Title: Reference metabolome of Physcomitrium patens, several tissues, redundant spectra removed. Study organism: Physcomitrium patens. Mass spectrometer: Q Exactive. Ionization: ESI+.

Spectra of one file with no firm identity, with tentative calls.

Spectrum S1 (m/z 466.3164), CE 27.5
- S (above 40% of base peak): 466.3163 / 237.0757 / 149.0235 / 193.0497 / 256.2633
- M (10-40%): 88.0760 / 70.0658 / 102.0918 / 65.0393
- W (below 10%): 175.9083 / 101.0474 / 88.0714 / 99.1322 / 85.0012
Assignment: Ranked ion formulas (unconfirmed): C26H44NO6+, score 0.83. The first would be C26H43NO6 as [M+H]+. Assuming C26H44NO6+: peaks explained: 256.2633 C16H34NO+, 237.0757 C12H13O5+, 193.0497 C10H9O4+, 149.0235 C8H5O3+, 102.0918 C5H12NO+, 88.0760 C4H10NO+, 70.0658 C4H8N+, 65.0393 C5H5+.

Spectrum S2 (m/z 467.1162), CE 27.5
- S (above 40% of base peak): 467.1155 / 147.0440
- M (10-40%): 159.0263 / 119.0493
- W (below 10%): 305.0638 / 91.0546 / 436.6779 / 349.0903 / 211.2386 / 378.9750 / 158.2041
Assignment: Best ion formula, uncertain: C19H24NaO12+. Confidence 0.51.
Peaks: m/z 91.0546 C7H7+ | m/z 119.0493 C8H7O+ | m/z 147.0440 C9H7O2+ | m/z 159.0263 C4H8NaO5+ | m/z 305.0638 C13H14NaO7+ | m/z 349.0903 C15H18NaO8+ | m/z 467.1155 C19H24NaO12+ precursor

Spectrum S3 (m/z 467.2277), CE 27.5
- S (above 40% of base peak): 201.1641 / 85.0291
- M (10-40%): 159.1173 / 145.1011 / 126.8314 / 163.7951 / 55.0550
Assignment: Best ion formula, uncertain: C24H35O9+. Confidence 0.74.
Peaks: m/z 55.0550 C4H7+ | m/z 85.0291 C4H5O2+ | m/z 145.1011 C11H13+ | m/z 159.1173 C12H15+ | m/z 201.1641 C15H21+

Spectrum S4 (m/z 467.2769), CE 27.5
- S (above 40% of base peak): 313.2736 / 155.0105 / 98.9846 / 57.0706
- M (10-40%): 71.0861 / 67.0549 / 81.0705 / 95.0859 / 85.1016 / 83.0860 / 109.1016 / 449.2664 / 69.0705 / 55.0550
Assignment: Best ion formula, uncertain: C22H44O8P+. Confidence 0.68.
Peaks: m/z 55.0550 C4H7+ | m/z 57.0706 C4H9+ | m/z 67.0549 C5H7+ | m/z 69.0705 C5H9+ | m/z 71.0861 C5H11+ | m/z 81.0705 C6H9+ | m/z 83.0860 C6H11+ | m/z 85.1016 C6H13+ | m/z 95.0859 C7H11+ | m/z 98.9846 H4O4P+ | m/z 109.1016 C8H13+ | m/z 155.0105 C3H8O5P+ | m/z 313.2736 C19H37O3+ | m/z 449.2664 C22H42O7P+ loss of H2O

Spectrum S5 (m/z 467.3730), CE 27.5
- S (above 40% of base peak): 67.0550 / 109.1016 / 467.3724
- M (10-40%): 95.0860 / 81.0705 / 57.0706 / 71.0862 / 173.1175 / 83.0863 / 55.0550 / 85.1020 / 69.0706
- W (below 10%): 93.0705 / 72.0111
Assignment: Best ion formula, uncertain: C28H51O5+. Confidence 0.81.
Peaks: m/z 55.0550 C4H7+ | m/z 57.0706 C4H9+ | m/z 67.0550 C5H7+ | m/z 69.0706 C5H9+ | m/z 71.0862 C5H11+ | m/z 81.0705 C6H9+ | m/z 83.0863 C6H11+ | m/z 85.1020 C6H13+ | m/z 93.0705 C7H9+ | m/z 95.0860 C7H11+ | m/z 109.1016 C8H13+ | m/z 173.1175 C9H17O3+ | m/z 467.3724 C28H51O5+ precursor

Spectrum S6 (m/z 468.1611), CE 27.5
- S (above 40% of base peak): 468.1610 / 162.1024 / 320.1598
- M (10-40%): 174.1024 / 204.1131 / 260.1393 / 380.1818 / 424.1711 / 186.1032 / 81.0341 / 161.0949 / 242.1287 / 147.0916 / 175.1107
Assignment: Low-mass fragments fit 174.1024 C10H12N3+, 147.0916 C9H11N2+, 81.0341 C5H5O+.

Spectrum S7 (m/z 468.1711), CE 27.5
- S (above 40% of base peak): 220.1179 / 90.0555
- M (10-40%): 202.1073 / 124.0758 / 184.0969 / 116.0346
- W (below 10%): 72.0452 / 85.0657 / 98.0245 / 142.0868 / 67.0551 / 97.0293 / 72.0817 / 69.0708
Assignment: Ranked ion formulas (unconfirmed): C18H30NO13+, score 0.83. Assuming C18H30NO13+: peaks explained: 220.1179 C9H18NO5+, 202.1073 C9H16NO4+, 184.0969 C9H14NO3+, 97.0293 C5H5O2+, 85.0657 C5H9O+, 69.0708 C5H9+, 67.0551 C5H7+.

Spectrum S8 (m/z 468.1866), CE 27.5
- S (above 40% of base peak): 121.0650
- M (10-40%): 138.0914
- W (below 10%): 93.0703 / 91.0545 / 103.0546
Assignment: Best ion formula, uncertain: C22H30NO10+. Confidence 0.58.
Peaks: m/z 93.0703 C7H9+ | m/z 121.0650 C8H9O+ | m/z 138.0914 C8H12NO+
Ranked candidates for C22H29NO10 [M+H]+: CC(=O)OCC1OC(Oc2ccc(CCN)cc2)C(OC(C)=O)C(OC(C)=O)C1OC(C)=O 12% | other 88%

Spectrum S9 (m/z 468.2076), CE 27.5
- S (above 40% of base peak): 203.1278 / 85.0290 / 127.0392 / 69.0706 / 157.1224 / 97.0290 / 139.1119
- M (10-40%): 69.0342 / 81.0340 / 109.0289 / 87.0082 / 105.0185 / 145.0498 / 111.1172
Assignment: Likely formula C19H30O12 ([M+NH4]+, ion C19H34NO12+). Confidence 0.70.
Peaks: m/z 69.0342 C4H5O+ | m/z 69.0706 C5H9+ | m/z 81.0340 C5H5O+ | m/z 85.0290 C4H5O2+ | m/z 87.0082 C3H3O3+ | m/z 97.0290 C5H5O2+ | m/z 105.0185 C3H5O4+ | m/z 109.0289 C6H5O2+ | m/z 111.1172 C8H15+ | m/z 127.0392 C6H7O3+ | m/z 139.1119 C9H15O+ | m/z 145.0498 C6H9O4+ | m/z 157.1224 C9H17O2+ | m/z 203.1278 C10H19O4+

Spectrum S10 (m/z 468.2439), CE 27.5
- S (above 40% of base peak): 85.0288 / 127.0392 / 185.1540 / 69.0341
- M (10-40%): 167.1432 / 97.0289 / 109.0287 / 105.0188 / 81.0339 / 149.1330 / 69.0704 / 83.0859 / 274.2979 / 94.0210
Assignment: Best ion formula, uncertain: C20H38NO11+. Confidence 0.79.
Peaks: m/z 69.0341 C4H5O+ | m/z 69.0704 C5H9+ | m/z 81.0339 C5H5O+ | m/z 83.0859 C6H11+ | m/z 85.0288 C4H5O2+ | m/z 97.0289 C5H5O2+ | m/z 105.0188 C3H5O4+ | m/z 109.0287 C6H5O2+ | m/z 127.0392 C6H7O3+ | m/z 149.1330 C11H17+ | m/z 167.1432 C11H19O+ | m/z 185.1540 C11H21O2+

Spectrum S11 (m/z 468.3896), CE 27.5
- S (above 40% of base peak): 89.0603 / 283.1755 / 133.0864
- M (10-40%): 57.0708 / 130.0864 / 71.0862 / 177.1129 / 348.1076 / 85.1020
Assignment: Best ion formula, uncertain: C24H54NO7+. Confidence 0.68.
Peaks: m/z 57.0708 C4H9+ | m/z 71.0862 C5H11+ | m/z 85.1020 C6H13+ | m/z 283.1755 C12H27O7+

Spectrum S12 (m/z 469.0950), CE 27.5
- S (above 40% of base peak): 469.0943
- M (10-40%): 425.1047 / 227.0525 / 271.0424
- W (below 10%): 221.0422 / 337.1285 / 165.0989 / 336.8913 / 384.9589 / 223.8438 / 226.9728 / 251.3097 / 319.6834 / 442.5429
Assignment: Best ion formula, uncertain: C18H22NaO13+.

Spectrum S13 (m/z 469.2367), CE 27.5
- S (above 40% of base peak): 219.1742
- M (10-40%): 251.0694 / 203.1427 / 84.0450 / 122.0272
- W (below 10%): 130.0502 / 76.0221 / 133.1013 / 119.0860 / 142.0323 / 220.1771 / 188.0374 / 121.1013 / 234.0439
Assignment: Low-mass fragments fit 130.0502 C5H8NO3+, 84.0450 C4H6NO+. Ranked ion formulas (unconfirmed): C23H37N2O6S+, score 0.25.

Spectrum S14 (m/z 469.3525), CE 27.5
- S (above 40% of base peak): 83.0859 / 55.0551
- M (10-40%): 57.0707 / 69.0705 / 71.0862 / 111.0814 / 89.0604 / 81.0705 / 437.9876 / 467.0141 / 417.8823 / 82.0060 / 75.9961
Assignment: Low-mass fragments fit 89.0604 C4H9O2+, 83.0859 C6H11+, 81.0705 C6H9+, 71.0862 C5H11+, 69.0705 C5H9+.

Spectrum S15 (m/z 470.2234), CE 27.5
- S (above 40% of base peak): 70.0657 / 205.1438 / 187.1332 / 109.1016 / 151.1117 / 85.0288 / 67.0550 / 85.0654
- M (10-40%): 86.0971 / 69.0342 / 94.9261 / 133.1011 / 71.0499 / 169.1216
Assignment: Ranked ion formulas (unconfirmed): C19H36NO12+, score 0.59. Assuming C19H36NO12+: peaks explained: 205.1438 C10H21O4+, 187.1332 C10H19O3+, 151.1117 C10H15O+, 133.1011 C10H13+, 109.1016 C8H13+, 85.0654 C5H9O+, 85.0288 C4H5O2+, 71.0499 C4H7O+, 69.0342 C4H5O+, 67.0550 C5H7+.

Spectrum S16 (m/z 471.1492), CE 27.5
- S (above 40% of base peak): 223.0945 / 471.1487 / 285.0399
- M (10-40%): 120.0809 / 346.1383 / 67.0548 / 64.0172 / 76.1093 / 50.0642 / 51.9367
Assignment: Low-mass fragments fit 120.0809 C8H10N+, 67.0548 C5H7+.

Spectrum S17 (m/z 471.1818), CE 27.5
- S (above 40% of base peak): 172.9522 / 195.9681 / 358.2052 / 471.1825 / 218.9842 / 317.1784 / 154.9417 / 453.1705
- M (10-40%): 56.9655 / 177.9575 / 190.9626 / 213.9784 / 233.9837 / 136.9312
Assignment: Likely iron adduct ion: FeC17H39N2O7S+. Confidence 0.50.

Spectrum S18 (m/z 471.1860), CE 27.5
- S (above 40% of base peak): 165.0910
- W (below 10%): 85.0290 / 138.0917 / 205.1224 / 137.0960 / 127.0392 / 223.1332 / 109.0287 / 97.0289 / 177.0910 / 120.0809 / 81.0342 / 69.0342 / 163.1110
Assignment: Best ion formula, uncertain: C22H31O11+. Confidence 0.83.
Peaks: m/z 69.0342 C4H5O+ | m/z 81.0342 C5H5O+ | m/z 85.0290 C4H5O2+ | m/z 97.0289 C5H5O2+ | m/z 109.0287 C6H5O2+ | m/z 127.0392 C6H7O3+ | m/z 137.0960 C9H13O+ | m/z 165.0910 C10H13O2+ | m/z 177.0910 C11H13O2+ | m/z 205.1224 C13H17O2+ | m/z 223.1332 C13H19O3+

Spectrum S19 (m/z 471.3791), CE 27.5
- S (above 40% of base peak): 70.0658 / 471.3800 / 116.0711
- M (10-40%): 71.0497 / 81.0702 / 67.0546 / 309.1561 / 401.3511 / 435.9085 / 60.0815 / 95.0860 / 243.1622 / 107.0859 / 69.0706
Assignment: Best ion formula, uncertain: C26H51N2O5+. Confidence 0.51.
Peaks: m/z 60.0815 C3H10N+ | m/z 67.0546 C5H7+ | m/z 69.0706 C5H9+ | m/z 70.0658 C4H8N+ | m/z 71.0497 C4H7O+ | m/z 81.0702 C6H9+ | m/z 95.0860 C7H11+ | m/z 107.0859 C8H11+ | m/z 116.0711 C5H10NO2+ | m/z 243.1622 C16H21NO+• | m/z 471.3800 C26H51N2O5+ precursor

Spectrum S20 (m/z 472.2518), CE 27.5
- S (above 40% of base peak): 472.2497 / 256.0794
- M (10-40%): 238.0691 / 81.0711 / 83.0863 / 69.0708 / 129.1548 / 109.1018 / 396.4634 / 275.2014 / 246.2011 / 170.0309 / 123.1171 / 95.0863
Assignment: Low-mass fragments fit 123.1171 C9H15+, 109.1018 C8H13+.

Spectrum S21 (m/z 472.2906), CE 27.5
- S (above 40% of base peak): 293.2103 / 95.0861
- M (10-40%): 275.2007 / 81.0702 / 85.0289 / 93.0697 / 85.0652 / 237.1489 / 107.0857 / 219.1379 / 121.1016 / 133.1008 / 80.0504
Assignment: Best ion formula, uncertain: C24H42NO8+. Confidence 0.87.
Peaks: m/z 81.0702 C6H9+ | m/z 85.0289 C4H5O2+ | m/z 85.0652 C5H9O+ | m/z 93.0697 C7H9+ | m/z 95.0861 C7H11+ | m/z 107.0857 C8H11+ | m/z 121.1016 C9H13+ | m/z 133.1008 C10H13+ | m/z 219.1379 C14H19O2+ | m/z 237.1489 C14H21O3+ | m/z 275.2007 C18H27O2+

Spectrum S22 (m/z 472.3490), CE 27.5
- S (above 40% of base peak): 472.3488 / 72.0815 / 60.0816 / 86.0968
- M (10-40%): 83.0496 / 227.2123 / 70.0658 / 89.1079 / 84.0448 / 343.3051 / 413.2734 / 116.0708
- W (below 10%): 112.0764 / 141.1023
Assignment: Low-mass fragments fit 141.1023 C7H13N2O+, 116.0708 C5H10NO2+, 112.0764 C6H10NO+, 89.1079 C4H13N2+, 86.0968 C5H12N+, 84.0448 C4H6NO+, 83.0496 C5H7O+, 70.0658 C4H8N+.

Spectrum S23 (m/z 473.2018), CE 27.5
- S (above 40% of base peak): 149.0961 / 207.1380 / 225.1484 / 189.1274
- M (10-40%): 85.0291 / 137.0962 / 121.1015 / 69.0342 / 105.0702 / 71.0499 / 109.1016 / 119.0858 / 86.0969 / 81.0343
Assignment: Mass differences fit C12H20O10 to 149.0961. Low-mass fragments fit 149.0961 C10H13O+, 137.0962 C9H13O+, 121.1015 C9H13+, 119.0858 C9H11+, 109.1016 C8H13+, 105.0702 C8H9+, 86.0969 C5H12N+, 85.0291 C4H5O2+.

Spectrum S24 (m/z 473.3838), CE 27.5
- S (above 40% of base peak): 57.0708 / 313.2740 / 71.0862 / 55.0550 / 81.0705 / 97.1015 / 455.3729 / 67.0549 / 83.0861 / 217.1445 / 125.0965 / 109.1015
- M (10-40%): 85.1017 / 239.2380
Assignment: Best ion formula, uncertain: C27H53O6+.
Peaks: m/z 55.0550 C4H7+ | m/z 57.0708 C4H9+ | m/z 67.0549 C5H7+ | m/z 71.0862 C5H11+ | m/z 81.0705 C6H9+ | m/z 83.0861 C6H11+ | m/z 85.1017 C6H13+ | m/z 97.1015 C7H13+ | m/z 109.1015 C8H13+ | m/z 125.0965 C8H13O+ | m/z 217.1445 C11H21O4+ | m/z 239.2380 C16H31O+ | m/z 313.2740 C19H37O3+ | m/z 455.3729 C27H51O5+ loss of H2O

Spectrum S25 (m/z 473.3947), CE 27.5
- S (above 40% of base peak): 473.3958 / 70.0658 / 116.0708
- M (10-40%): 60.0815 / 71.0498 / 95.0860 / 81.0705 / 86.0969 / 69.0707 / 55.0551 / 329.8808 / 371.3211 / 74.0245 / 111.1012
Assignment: Low-mass fragments fit 116.0708 C5H10NO2+, 95.0860 C7H11+, 86.0969 C5H12N+, 81.0705 C6H9+, 71.0498 C4H7O+.

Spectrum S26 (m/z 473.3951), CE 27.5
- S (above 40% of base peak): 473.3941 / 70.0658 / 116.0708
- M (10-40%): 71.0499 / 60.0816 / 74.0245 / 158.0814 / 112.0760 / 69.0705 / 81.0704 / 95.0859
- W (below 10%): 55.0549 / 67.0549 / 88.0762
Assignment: Low-mass fragments fit 158.0814 C7H12NO3+, 116.0708 C5H10NO2+, 112.0760 C6H10NO+, 95.0859 C7H11+, 88.0762 C4H10NO+, 81.0704 C6H9+, 69.0705 C5H9+.

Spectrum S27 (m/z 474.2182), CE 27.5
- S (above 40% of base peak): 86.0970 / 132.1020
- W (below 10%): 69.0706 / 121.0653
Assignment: Low-mass fragments fit 132.1020 C6H14NO2+, 86.0970 C5H12N+. Ranked ion formulas (unconfirmed): C18H36NO13+, score 0.86.

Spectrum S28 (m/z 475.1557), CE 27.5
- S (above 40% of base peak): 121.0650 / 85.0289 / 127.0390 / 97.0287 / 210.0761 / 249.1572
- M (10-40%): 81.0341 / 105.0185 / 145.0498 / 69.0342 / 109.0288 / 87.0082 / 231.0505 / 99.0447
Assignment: Best ion formula, uncertain: C19H27N2O12+. Confidence 0.55.
Peaks: m/z 69.0342 C4H5O+ | m/z 81.0341 C5H5O+ | m/z 85.0289 C4H5O2+ | m/z 87.0082 C3H3O3+ | m/z 97.0287 C5H5O2+ | m/z 99.0447 C5H7O2+ | m/z 105.0185 C3H5O4+ | m/z 109.0288 C6H5O2+ | m/z 121.0650 C8H9O+ | m/z 127.0390 C6H7O3+ | m/z 145.0498 C6H9O4+ | m/z 210.0761 C10H12NO4+ | m/z 231.0505 C9H11O7+

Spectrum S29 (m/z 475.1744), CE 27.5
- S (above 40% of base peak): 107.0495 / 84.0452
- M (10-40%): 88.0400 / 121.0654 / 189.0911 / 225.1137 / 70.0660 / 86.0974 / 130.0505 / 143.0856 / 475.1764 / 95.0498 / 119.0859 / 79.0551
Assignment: Low-mass fragments fit 143.0856 C11H11+, 130.0505 C5H8NO3+, 121.0654 C8H9O+, 119.0859 C9H11+, 107.0495 C7H7O+, 95.0498 C6H7O+, 88.0400 C3H6NO2+.
